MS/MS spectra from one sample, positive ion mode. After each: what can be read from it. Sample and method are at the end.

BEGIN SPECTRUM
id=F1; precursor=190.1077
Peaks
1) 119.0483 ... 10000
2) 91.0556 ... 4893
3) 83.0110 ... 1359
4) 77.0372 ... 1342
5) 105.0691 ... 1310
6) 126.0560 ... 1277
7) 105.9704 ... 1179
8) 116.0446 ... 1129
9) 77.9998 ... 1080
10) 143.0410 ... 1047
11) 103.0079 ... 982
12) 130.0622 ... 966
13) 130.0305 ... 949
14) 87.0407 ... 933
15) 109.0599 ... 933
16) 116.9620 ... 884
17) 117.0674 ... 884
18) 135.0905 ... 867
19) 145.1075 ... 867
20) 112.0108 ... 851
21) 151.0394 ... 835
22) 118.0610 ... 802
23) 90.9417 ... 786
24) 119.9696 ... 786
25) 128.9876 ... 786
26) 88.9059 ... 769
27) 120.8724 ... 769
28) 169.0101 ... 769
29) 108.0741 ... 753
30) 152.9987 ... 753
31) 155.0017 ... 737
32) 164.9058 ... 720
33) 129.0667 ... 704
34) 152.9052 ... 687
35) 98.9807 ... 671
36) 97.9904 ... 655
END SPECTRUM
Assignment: Ranked ion formulas (unconfirmed): C8H16NO4+ (score 0.44, explains 50%). Retention 5.5 min.

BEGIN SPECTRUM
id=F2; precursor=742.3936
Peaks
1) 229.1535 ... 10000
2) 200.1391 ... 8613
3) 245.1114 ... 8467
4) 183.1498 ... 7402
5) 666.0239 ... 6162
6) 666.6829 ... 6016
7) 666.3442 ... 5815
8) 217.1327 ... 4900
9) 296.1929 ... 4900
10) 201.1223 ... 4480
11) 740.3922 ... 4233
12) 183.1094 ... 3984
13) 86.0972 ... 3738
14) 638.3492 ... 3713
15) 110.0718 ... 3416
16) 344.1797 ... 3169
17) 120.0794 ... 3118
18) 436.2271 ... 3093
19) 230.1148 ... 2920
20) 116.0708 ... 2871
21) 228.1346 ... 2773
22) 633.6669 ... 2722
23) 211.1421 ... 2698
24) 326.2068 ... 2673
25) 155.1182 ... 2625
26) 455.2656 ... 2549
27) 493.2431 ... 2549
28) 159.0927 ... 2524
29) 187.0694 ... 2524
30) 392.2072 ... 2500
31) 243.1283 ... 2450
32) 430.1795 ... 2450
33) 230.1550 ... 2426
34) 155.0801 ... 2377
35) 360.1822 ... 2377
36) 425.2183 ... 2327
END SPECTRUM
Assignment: Fragments with one fitting formula: 116.0708 C5H10NO2+, 86.0972 C5H12N+. Often a marker: 86.0972 (leucine or isoleucine immonium); isomers are possible. Retention 4.6 min.

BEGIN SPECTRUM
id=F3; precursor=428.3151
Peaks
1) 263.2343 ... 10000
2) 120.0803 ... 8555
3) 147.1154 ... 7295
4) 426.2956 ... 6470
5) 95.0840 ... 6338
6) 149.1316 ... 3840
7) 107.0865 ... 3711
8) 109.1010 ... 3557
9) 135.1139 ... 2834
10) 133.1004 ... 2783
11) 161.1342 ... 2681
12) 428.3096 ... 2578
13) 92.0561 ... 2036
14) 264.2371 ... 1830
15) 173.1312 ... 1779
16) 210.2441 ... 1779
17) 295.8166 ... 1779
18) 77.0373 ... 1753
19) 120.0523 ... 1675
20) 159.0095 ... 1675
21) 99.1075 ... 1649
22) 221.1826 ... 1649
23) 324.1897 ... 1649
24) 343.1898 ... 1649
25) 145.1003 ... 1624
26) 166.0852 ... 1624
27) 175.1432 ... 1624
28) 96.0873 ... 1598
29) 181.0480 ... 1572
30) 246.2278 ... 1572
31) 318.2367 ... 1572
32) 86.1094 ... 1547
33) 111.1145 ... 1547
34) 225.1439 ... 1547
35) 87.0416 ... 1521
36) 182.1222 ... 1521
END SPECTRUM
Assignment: Ranked ion formulas (unconfirmed): C27H42NO3+ (score 0.68, explains 73%). The first would be C27H41NO3 as [M+H]+. Under C27H42NO3+: peaks explained: 263.2343 C18H31O+, 173.1312 C13H17+, 166.0852 C9H12NO2+, 161.1342 C12H17+, 149.1316 C11H17+, 147.1154 C11H15+, 145.1003 C11H13+, 133.1004 C10H13+, 120.0803 C8H10N+, 109.1010 C8H13+, 107.0865 C8H11+, 95.0840 C7H11+, 77.0373 C6H5+. Retention 8.5 min.

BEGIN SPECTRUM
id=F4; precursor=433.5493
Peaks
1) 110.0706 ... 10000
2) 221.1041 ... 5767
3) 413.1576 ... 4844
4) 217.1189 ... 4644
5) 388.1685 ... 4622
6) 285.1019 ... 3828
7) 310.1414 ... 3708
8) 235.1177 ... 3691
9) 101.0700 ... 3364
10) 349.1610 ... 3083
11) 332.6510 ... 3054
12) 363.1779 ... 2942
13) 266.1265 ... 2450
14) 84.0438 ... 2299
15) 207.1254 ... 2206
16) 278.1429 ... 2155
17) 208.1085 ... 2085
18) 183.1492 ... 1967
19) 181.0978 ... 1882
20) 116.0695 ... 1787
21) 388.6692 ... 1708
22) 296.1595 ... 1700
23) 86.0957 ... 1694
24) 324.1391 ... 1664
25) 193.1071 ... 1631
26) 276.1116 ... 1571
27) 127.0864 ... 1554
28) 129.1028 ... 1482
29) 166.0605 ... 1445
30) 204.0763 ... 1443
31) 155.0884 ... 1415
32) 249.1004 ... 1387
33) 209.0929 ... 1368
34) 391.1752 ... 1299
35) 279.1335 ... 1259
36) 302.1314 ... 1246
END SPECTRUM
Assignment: Fragments with one fitting formula: 116.0695 C5H10NO2+, 101.0700 C4H9N2O+, 86.0957 C5H12N+. Often a marker: 86.0957 (leucine or isoleucine immonium); isomers are possible. Retention 2.6 min.

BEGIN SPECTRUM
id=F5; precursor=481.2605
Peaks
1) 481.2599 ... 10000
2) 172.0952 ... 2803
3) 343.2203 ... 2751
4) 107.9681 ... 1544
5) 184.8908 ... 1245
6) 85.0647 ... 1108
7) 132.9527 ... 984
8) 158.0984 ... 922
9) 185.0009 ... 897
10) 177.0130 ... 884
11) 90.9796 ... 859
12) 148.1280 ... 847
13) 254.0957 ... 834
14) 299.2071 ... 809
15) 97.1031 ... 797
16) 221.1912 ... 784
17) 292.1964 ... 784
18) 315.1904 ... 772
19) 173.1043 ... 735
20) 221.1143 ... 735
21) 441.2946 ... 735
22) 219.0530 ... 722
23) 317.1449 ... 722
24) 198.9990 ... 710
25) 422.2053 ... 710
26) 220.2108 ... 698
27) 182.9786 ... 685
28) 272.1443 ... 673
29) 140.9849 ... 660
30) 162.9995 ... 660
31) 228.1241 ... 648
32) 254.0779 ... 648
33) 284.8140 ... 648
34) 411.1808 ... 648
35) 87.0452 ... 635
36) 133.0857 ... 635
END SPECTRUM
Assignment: Fragments with one fitting formula: 97.1031 C7H13+, 87.0452 C4H7O2+. Retention 10.1 min.

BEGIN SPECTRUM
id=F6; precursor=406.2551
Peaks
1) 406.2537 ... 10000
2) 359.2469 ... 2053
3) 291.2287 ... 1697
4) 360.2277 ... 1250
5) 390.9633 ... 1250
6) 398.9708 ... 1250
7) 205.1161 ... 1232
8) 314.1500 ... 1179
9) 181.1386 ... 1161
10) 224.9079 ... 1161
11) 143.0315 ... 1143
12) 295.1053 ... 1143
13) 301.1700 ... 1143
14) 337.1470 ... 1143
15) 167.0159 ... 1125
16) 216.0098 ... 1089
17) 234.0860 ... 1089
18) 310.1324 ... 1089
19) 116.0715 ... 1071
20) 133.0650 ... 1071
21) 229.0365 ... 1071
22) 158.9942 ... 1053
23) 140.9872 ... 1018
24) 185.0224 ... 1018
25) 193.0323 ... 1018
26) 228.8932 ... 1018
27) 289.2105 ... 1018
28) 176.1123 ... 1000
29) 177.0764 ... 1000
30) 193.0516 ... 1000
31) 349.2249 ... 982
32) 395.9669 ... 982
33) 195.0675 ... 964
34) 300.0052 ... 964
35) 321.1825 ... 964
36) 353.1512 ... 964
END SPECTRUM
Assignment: Best ion formula, uncertain: C21H37NNaO5+. Another ion of the same compound would help confirm this. Retention 6.9 min.

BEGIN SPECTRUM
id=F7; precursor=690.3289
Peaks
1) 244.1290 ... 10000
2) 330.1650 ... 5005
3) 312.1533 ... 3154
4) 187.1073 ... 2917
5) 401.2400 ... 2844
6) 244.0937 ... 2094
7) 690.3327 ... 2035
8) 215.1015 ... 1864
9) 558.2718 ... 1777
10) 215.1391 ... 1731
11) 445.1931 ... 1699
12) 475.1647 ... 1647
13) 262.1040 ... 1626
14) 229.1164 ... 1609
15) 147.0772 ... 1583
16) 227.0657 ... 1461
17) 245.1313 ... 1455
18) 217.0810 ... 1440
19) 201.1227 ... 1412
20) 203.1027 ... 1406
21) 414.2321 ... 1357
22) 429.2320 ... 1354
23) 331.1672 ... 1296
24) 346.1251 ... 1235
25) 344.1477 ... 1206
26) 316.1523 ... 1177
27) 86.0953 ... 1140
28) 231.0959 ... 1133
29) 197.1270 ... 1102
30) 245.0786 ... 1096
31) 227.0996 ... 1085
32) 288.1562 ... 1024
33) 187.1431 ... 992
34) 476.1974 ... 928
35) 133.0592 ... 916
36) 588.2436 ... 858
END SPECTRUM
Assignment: C28H48N7O13+; most likely C28H47N7O13 as [M+H]+. No structure assigned. Retention 2.1 min.
Peaks: 690.3327 precursor; 227.0996 C5H15N4O6+; 215.1391 C10H19N2O3+; 215.1015 C9H15N2O4+; 201.1227 C9H17N2O3+; 187.1431 C9H19N2O2+; 187.1073 C8H15N2O3+; 147.0772 C5H11N2O3+; 86.0953 C5H12N+

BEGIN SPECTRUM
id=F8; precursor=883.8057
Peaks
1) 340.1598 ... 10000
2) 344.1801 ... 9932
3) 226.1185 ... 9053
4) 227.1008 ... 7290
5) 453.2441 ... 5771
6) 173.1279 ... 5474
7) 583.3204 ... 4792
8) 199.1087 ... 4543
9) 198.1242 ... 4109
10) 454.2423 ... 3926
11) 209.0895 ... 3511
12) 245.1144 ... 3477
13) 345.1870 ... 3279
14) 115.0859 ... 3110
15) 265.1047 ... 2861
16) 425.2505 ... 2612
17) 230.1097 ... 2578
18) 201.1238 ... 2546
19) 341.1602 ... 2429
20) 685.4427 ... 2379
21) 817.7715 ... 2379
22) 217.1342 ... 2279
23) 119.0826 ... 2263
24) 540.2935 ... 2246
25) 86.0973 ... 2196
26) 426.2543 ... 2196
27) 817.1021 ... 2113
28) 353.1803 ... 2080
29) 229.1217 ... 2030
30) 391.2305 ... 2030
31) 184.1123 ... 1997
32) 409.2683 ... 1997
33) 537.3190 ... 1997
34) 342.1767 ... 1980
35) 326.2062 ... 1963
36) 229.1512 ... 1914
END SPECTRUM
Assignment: Fragments with one fitting formula: 115.0859 C5H11N2O+, 86.0973 C5H12N+. Often a marker: 86.0973 (leucine or isoleucine immonium); isomers are possible. Retention 4.6 min.

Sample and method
Source given for the study: environmental samples
Acquired on: maXis
Preparation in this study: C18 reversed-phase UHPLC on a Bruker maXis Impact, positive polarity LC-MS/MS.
Material: bacterial isolate
Setting: cave
Dataset: Cave Bacteria Metabolic Profiling
